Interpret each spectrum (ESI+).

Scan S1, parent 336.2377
81.0697,"6" C6H9+
95.0854,"14" C7H11+
105.0700,"5" C8H9+
123.0804,"42" C8H11O+
141.0911,"5" C8H13O2+
151.0752,"32" C9H11O2+
169.0858,"33" C9H13O3+
187.0963,"100"
255.1585,"18" C14H23O4+ loss of C2H11NO2
273.1691,"24" C14H25O5+ loss of C2H9NO
Which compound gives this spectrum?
C16H34NO6+; most likely C16H30O6 as [M+NH4]+. No structure assigned. Estimated probability 0.86. It comes off at 274 s.

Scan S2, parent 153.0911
79.0541,"7" C6H7+ loss of C3H6O2
89.0019,"12"
93.0698,"7" C7H9+ loss of C2H4O2
98.0071,"17"
107.0856,"5" C8H11+ loss of CH2O2
111.0439,"11" C6H7O2+ loss of C3H6
125.0597,"11" C7H9O2+ loss of C2H4
125.0958,"6" C8H13O+ loss of CO
129.0547,"6"
153.0908,"100" C9H13O2+ (precursor)
Identity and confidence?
Ion formula C9H13O2+; adduct and structure open. Estimated probability 0.98. It comes off at 267 s.

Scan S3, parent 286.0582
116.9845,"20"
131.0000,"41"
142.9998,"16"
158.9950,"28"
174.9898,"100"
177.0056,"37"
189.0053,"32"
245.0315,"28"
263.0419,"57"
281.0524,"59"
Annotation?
Probably not a sample metabolite as such: nickel adduct ion, NiC11H18NO4+. Estimated probability 0.62. It comes off at 272 s.

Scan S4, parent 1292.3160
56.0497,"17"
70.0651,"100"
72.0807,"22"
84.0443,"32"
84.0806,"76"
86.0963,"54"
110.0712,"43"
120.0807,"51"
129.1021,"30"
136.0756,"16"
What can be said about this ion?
By mass alone: 136.0756 C8H10NO+, 129.1021 C6H13N2O+, 120.0807 C8H10N+, 110.0712 C5H8N3+, 86.0963 C5H12N+, 84.0806 C5H10N+, 84.0443 C4H6NO+, 72.0807 C4H10N+, 70.0651 C4H8N+, 56.0497 C3H6N+. Commonly read as 136.0756 (tyrosine immonium), 120.0807 (phenylalanine immonium), 110.0712 (histidine immonium), though other structures fit. No formula scored well. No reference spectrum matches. It comes off at 285 s.

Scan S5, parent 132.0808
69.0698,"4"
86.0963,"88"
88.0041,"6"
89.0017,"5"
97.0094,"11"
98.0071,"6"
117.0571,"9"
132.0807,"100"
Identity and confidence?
Ion formula probably C9H10N+. May be an in-source fragment. It comes off at 275 s.

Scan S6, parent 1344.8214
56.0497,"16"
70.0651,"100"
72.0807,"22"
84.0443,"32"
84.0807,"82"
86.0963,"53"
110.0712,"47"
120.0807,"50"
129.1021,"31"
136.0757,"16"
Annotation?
By mass alone: 136.0757 C8H10NO+, 129.1021 C6H13N2O+, 120.0807 C8H10N+, 110.0712 C5H8N3+, 86.0963 C5H12N+, 84.0807 C5H10N+, 84.0443 C4H6NO+, 72.0807 C4H10N+, 70.0651 C4H8N+, 56.0497 C3H6N+. Commonly read as 136.0757 (tyrosine immonium), 120.0807 (phenylalanine immonium), 110.0712 (histidine immonium), though other structures fit. No formula scored well. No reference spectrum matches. It comes off at 283 s.

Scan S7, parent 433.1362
131.0001,"35"
158.9949,"28"
174.9898,"100"
177.0054,"35"
189.0055,"28"
245.0312,"33"
263.0420,"47" C13H8N2NaO3+
281.0529,"42" C13H10N2NaO4+
415.1254,"52" C22H20N2NaO5+ loss of H2O
433.1361,"81" C22H22N2NaO6+ (precursor)
What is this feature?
Ion formula probably C22H22N2NaO6+. Another ion of the same compound would help confirm this. Estimated probability 0.65. It comes off at 272 s.

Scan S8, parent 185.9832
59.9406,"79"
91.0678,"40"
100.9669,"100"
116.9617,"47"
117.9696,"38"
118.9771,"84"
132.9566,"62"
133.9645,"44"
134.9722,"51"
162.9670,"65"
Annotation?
Reads as inorganic or metal-containing ion. Estimated probability 0.80. It comes off at 276 s.

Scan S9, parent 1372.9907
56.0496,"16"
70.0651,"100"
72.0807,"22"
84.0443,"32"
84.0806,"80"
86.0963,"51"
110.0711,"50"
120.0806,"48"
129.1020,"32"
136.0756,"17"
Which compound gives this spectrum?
By mass alone: 136.0756 C8H10NO+, 129.1020 C6H13N2O+, 120.0806 C8H10N+, 110.0711 C5H8N3+, 86.0963 C5H12N+, 84.0806 C5H10N+, 84.0443 C4H6NO+, 72.0807 C4H10N+, 70.0651 C4H8N+, 56.0496 C3H6N+. Commonly read as 136.0756 (tyrosine immonium), 120.0806 (phenylalanine immonium), 110.0711 (histidine immonium), though other structures fit. No formula scored well. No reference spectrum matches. It comes off at 286 s.

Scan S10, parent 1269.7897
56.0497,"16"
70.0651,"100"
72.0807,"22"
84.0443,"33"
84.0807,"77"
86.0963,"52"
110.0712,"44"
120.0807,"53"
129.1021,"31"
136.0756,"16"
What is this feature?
By mass alone: 136.0756 C8H10NO+, 129.1021 C6H13N2O+, 120.0807 C8H10N+, 110.0712 C5H8N3+, 86.0963 C5H12N+, 84.0807 C5H10N+, 84.0443 C4H6NO+, 72.0807 C4H10N+, 70.0651 C4H8N+, 56.0497 C3H6N+. Commonly read as 136.0756 (tyrosine immonium), 120.0807 (phenylalanine immonium), 110.0712 (histidine immonium), though other structures fit. No formula scored well. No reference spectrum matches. It comes off at 285 s.

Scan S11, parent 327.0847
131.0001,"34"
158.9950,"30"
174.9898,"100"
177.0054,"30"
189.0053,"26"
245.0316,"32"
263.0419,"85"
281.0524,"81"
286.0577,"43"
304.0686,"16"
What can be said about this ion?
Probably not a sample metabolite as such: nickel adduct ion, NiC13H21N2O4+. Estimated probability 0.56. It comes off at 271 s.

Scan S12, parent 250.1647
55.0544,"20" C4H7+
69.0698,"14" C5H9+
83.0854,"62" C6H11+
101.0596,"8" C5H9O2+
111.0442,"6" C6H7O2+
111.0804,"22" C7H11O+
129.0545,"7" C6H9O3+
157.0855,"7" C8H13O3+ loss of C3H11NO2
175.0963,"38" C8H15O4+ loss of C3H9NO
215.1275,"100" C11H19O4+ loss of H2O + NH3
Best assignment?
Tentatively 8-(3-hydroxypropoxy)-8-oxooctanoic acid, O=C(O)CCCCCCC(=O)OCCCO (C11H20O5, [M+NH4]+). Estimated probability 0.53. It comes off at 275 s.
Chance of each structure for C11H20O5 [M+NH4]+: 8-(3-hydroxypropoxy)-8-oxooctanoic acid, O=C(O)CCCCCCC(=O)OCCCO, p=53%; CC(O)COC(=O)CCCCCCC(=O)O (in silico), p=7%; not listed, p=40%

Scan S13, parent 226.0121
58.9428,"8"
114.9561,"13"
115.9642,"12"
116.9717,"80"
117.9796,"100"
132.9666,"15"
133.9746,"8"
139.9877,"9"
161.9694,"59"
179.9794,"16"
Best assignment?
Reads as inorganic or metal-containing ion. Estimated probability 0.80. It comes off at 280 s.

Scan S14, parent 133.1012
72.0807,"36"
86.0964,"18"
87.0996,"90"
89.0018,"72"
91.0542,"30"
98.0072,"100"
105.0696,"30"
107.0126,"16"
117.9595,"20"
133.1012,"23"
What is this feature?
Losses from the precursor: C2H4 to 105.0696, C3H6 to 91.0542. By mass alone: 105.0696 C8H9+, 91.0542 C7H7+. Commonly read as 91.0542 (benzyl or tropylium), though other structures fit. No formula scored well. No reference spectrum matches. It comes off at 279 s.

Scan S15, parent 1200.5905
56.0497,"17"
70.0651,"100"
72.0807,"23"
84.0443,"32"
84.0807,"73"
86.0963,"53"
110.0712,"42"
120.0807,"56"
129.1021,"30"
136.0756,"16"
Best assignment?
By mass alone: 136.0756 C8H10NO+, 129.1021 C6H13N2O+, 120.0807 C8H10N+, 110.0712 C5H8N3+, 86.0963 C5H12N+, 84.0807 C5H10N+, 84.0443 C4H6NO+, 72.0807 C4H10N+, 70.0651 C4H8N+, 56.0497 C3H6N+. Commonly read as 136.0756 (tyrosine immonium), 120.0807 (phenylalanine immonium), 110.0712 (histidine immonium), though other structures fit. No formula scored well. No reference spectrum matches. It comes off at 285 s.

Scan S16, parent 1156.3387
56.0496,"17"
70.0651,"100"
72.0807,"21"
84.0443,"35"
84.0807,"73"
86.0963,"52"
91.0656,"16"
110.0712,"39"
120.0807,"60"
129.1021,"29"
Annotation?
By mass alone: 129.1021 C6H13N2O+, 120.0807 C8H10N+, 110.0712 C5H8N3+, 86.0963 C5H12N+, 84.0807 C5H10N+, 84.0443 C4H6NO+, 72.0807 C4H10N+, 70.0651 C4H8N+, 56.0496 C3H6N+. Commonly read as 120.0807 (phenylalanine immonium), 110.0712 (histidine immonium), 86.0963 (leucine or isoleucine immonium), though other structures fit. No formula scored well. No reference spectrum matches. It comes off at 283 s.

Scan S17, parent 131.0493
87.0039,"4"
88.0041,"31"
95.0490,"8"
97.0094,"40"
103.0541,"100" C8H7+ loss of CO
106.0147,"7"
115.9638,"10"
131.0491,"37" C9H7O+ (precursor)
What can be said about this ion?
Tentatively Cinnamic acid, O=C(O)C=Cc1ccccc1 (C9H8O2, [M+H-H2O]+). Estimated probability 0.68. It comes off at 269 s.
Chance of each structure for C9H8O2 [M+H-H2O]+: Cinnamic acid, O=C(O)C=Cc1ccccc1, p=68%; not listed, p=32%

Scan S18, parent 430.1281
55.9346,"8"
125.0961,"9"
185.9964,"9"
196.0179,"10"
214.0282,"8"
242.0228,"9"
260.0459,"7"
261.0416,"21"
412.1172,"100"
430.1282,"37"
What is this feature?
Losses from the precursor: H2O to 412.1172. By mass alone: 125.0961 C8H13O+. Candidate ion formulas, none certain: C17H24N3O8S+, score 0.40. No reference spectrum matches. It comes off at 272 s.

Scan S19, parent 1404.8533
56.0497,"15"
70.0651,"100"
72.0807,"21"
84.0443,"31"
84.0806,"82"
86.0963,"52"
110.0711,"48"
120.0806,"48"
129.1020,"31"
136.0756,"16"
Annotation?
By mass alone: 136.0756 C8H10NO+, 129.1020 C6H13N2O+, 120.0806 C8H10N+, 110.0711 C5H8N3+, 86.0963 C5H12N+, 84.0806 C5H10N+, 84.0443 C4H6NO+, 72.0807 C4H10N+, 70.0651 C4H8N+, 56.0497 C3H6N+. Commonly read as 136.0756 (tyrosine immonium), 120.0806 (phenylalanine immonium), 110.0711 (histidine immonium), though other structures fit. No formula scored well. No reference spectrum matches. It comes off at 286 s.

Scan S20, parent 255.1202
69.0700,"10" C5H9+
81.0697,"8" C6H9+
95.0853,"15" C7H11+
105.0700,"8" C8H9+
123.0802,"26" C8H11O+
149.0592,"7" C9H9O2+
151.0750,"16" C9H11O2+
169.0856,"8" C9H13O3+ loss of C2H7NaO2
187.0963,"7" C9H15O4+ loss of C2H5NaO
255.1196,"100" C11H20NaO5+ (precursor)
Which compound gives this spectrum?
Tentatively 8-(3-hydroxypropoxy)-8-oxooctanoic acid, O=C(O)CCCCCCC(=O)OCCCO or a related isomer (C11H20O5, [M+Na]+). Another ion of the same compound would help confirm this. Estimated probability 0.52. It comes off at 275 s.

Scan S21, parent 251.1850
55.0545,"5" C4H7+
57.0337,"6" C3H5O+
59.0493,"100" C3H7O+
83.0854,"13" C6H11+
84.0887,"5"
111.0802,"4" C7H11O+
117.0908,"14" C6H13O2+
175.0969,"5"
215.1283,"8"
216.1306,"15"
Best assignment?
Tentatively Tetrapropylene glycol, CC(O)COC(C)COC(C)COC(C)CO (C12H26O5, [M+H]+). Class: Organooxygen compounds. Estimated probability 0.59. It comes off at 274 s.
Chance of each structure for C12H26O5 [M+H]+: Tetrapropylene glycol, CC(O)COC(C)COC(C)COC(C)CO, p=59%; 3-[3-[3-(3-hydroxypropoxy)propoxy]propoxy]propan-1-ol, OCCCOCCCOCCCOCCCO, p=7%; CC(O)COCC(C)OC(C)COCC(C)O, p=6%; not listed, p=28%

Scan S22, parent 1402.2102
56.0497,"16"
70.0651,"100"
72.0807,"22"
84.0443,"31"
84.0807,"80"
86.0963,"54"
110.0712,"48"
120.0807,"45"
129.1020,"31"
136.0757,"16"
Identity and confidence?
By mass alone: 136.0757 C8H10NO+, 129.1020 C6H13N2O+, 120.0807 C8H10N+, 110.0712 C5H8N3+, 86.0963 C5H12N+, 84.0807 C5H10N+, 84.0443 C4H6NO+, 72.0807 C4H10N+, 70.0651 C4H8N+, 56.0497 C3H6N+. Commonly read as 136.0757 (tyrosine immonium), 120.0807 (phenylalanine immonium), 110.0712 (histidine immonium), though other structures fit. No formula scored well. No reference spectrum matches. It comes off at 284 s.

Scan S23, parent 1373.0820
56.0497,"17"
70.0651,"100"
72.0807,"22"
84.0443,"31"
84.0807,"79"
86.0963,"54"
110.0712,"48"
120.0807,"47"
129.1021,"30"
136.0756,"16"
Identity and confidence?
By mass alone: 136.0756 C8H10NO+, 129.1021 C6H13N2O+, 120.0807 C8H10N+, 110.0712 C5H8N3+, 86.0963 C5H12N+, 84.0807 C5H10N+, 84.0443 C4H6NO+, 72.0807 C4H10N+, 70.0651 C4H8N+, 56.0497 C3H6N+. Commonly read as 136.0756 (tyrosine immonium), 120.0807 (phenylalanine immonium), 110.0712 (histidine immonium), though other structures fit. No formula scored well. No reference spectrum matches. It comes off at 283 s.

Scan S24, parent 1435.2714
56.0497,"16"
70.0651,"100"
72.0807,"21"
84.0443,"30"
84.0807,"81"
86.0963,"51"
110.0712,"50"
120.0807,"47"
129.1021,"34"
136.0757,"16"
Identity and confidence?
By mass alone: 136.0757 C8H10NO+, 129.1021 C6H13N2O+, 120.0807 C8H10N+, 110.0712 C5H8N3+, 86.0963 C5H12N+, 84.0807 C5H10N+, 84.0443 C4H6NO+, 72.0807 C4H10N+, 70.0651 C4H8N+, 56.0497 C3H6N+. Commonly read as 136.0757 (tyrosine immonium), 120.0807 (phenylalanine immonium), 110.0712 (histidine immonium), though other structures fit. No formula scored well. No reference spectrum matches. It comes off at 285 s.

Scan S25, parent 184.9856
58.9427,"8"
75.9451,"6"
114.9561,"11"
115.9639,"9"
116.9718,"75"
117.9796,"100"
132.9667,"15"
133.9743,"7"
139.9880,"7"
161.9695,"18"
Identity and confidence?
Reads as inorganic or metal-containing ion. Estimated probability 0.80. It comes off at 275 s.

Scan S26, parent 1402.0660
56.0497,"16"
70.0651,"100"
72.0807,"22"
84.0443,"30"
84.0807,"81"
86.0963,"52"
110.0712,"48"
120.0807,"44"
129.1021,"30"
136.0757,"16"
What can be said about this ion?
By mass alone: 136.0757 C8H10NO+, 129.1021 C6H13N2O+, 120.0807 C8H10N+, 110.0712 C5H8N3+, 86.0963 C5H12N+, 84.0807 C5H10N+, 84.0443 C4H6NO+, 72.0807 C4H10N+, 70.0651 C4H8N+, 56.0497 C3H6N+. Commonly read as 136.0757 (tyrosine immonium), 120.0807 (phenylalanine immonium), 110.0712 (histidine immonium), though other structures fit. No formula scored well. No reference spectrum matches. It comes off at 285 s.

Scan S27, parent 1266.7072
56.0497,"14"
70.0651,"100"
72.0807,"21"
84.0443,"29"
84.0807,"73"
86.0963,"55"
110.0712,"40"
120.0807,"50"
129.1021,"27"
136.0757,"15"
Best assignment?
By mass alone: 136.0757 C8H10NO+, 129.1021 C6H13N2O+, 120.0807 C8H10N+, 110.0712 C5H8N3+, 86.0963 C5H12N+, 84.0807 C5H10N+, 84.0443 C4H6NO+, 72.0807 C4H10N+, 70.0651 C4H8N+, 56.0497 C3H6N+. Commonly read as 136.0757 (tyrosine immonium), 120.0807 (phenylalanine immonium), 110.0712 (histidine immonium), though other structures fit. No formula scored well. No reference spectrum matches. It comes off at 284 s.

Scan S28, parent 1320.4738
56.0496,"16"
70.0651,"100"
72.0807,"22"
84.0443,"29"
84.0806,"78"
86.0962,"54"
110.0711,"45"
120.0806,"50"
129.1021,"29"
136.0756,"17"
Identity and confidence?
By mass alone: 136.0756 C8H10NO+, 129.1021 C6H13N2O+, 120.0806 C8H10N+, 110.0711 C5H8N3+, 86.0962 C5H12N+, 84.0806 C5H10N+, 84.0443 C4H6NO+, 72.0807 C4H10N+, 70.0651 C4H8N+, 56.0496 C3H6N+. Commonly read as 136.0756 (tyrosine immonium), 120.0806 (phenylalanine immonium), 110.0711 (histidine immonium), though other structures fit. No formula scored well. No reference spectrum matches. It comes off at 284 s.

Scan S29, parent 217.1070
55.0544,"38" C4H7+
83.0489,"53" C5H7O+
91.0633,"23"
91.0690,"16"
101.0595,"26" C5H9O2+
111.0439,"76" C6H7O2+
129.0546,"30" C6H9O3+ loss of C4H8O2
155.0701,"100" C8H11O3+ loss of C2H6O2
173.0806,"87" C8H13O4+ loss of C2H4O
217.1067,"87" C10H17O5+ (precursor)
What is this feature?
Tentatively Lactone G (AA-DEG), O=C1CCCCC(=O)OCCOCCO1 (C10H16O5, [M+H]+). Estimated probability 0.60. It comes off at 264 s.
Chance of each structure for C10H16O5 [M+H]+: Lactone G (AA-DEG), O=C1CCCCC(=O)OCCOCCO1, p=60%; not listed, p=40%

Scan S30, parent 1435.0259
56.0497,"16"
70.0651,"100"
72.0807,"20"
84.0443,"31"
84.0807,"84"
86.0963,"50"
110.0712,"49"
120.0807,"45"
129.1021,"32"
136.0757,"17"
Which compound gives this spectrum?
By mass alone: 136.0757 C8H10NO+, 129.1021 C6H13N2O+, 120.0807 C8H10N+, 110.0712 C5H8N3+, 86.0963 C5H12N+, 84.0807 C5H10N+, 84.0443 C4H6NO+, 72.0807 C4H10N+, 70.0651 C4H8N+, 56.0497 C3H6N+. Commonly read as 136.0757 (tyrosine immonium), 120.0807 (phenylalanine immonium), 110.0712 (histidine immonium), though other structures fit. No formula scored well. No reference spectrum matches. It comes off at 286 s.

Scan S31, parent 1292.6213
56.0497,"15" C3H6N+
70.0651,"100" C4H8N+
72.0807,"22" C4H10N+
84.0443,"31" C4H6NO+
84.0807,"75" C5H10N+
86.0963,"52" C5H12N+
110.0712,"45" C5H8N3+
120.0807,"50" C8H10N+
129.1021,"31" C6H13N2O+
136.0757,"15" C8H10NO+
Which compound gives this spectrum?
C58H90N11O22+; most likely C29H43N5O11 as [2M+NH4]+. No structure assigned. Class: Carboxylic acids and derivatives. Another ion of the same compound would help confirm this. Estimated probability 0.89. It comes off at 283 s.

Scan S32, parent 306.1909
79.0541,"16" C6H7+
85.0282,"27" C4H5O2+
93.0698,"22" C7H9+
101.0233,"30" C4H5O3+
121.0647,"55" C8H9O+
149.0595,"19" C9H9O2+
167.0701,"20" C9H11O3+
185.0807,"100"
253.1429,"26" C14H21O4+ loss of 2 H2O + NH3
271.1534,"26" C14H23O5+ loss of H2O + NH3
What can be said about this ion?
C14H28NO6+; most likely C14H24O6 as [M+NH4]+. No structure assigned. Estimated probability 0.94. It comes off at 274 s.

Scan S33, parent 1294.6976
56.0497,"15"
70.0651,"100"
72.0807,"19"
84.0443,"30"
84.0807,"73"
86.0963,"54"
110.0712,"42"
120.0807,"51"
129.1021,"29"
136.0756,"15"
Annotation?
By mass alone: 136.0756 C8H10NO+, 129.1021 C6H13N2O+, 120.0807 C8H10N+, 110.0712 C5H8N3+, 86.0963 C5H12N+, 84.0807 C5H10N+, 84.0443 C4H6NO+, 72.0807 C4H10N+, 70.0651 C4H8N+, 56.0497 C3H6N+. Commonly read as 136.0756 (tyrosine immonium), 120.0807 (phenylalanine immonium), 110.0712 (histidine immonium), though other structures fit. No formula scored well. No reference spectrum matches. It comes off at 283 s.

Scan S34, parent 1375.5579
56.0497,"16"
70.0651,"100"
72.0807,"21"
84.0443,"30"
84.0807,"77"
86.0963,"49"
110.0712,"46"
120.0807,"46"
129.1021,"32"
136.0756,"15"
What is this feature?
By mass alone: 136.0756 C8H10NO+, 129.1021 C6H13N2O+, 120.0807 C8H10N+, 110.0712 C5H8N3+, 86.0963 C5H12N+, 84.0807 C5H10N+, 84.0443 C4H6NO+, 72.0807 C4H10N+, 70.0651 C4H8N+, 56.0497 C3H6N+. Commonly read as 136.0756 (tyrosine immonium), 120.0807 (phenylalanine immonium), 110.0712 (histidine immonium), though other structures fit. No formula scored well. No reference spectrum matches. It comes off at 286 s.

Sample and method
Organism or sample type: Mus musculus
Instrument: Q Exactive
Material: blood serum
Genotype: wild type
Extract: 70% methanol
Project: BAAT knockout mouse metabolome
Tags: Mouse, bile acid, BAAT
